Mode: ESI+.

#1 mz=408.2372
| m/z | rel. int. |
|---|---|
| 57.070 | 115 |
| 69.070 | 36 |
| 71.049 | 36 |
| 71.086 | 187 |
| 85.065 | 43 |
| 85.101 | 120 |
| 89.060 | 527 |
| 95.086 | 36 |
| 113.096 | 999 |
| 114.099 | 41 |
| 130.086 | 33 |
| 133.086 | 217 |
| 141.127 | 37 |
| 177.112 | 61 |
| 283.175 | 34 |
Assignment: Main product ions: 113.096 C7H13O+, 71.086 C5H11+. Best ion formula, uncertain: C22H34NO6+. Confidence 0.62. Retention 6.1 min.

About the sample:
Source given for the study: built environment
Acquired on: Q Exactive
This injection: material: cloth surface swab; setting: research building; surface location: floor_office; extract: 50% ethanol; method: C18 positive ESI Q Exactive Plus
Study: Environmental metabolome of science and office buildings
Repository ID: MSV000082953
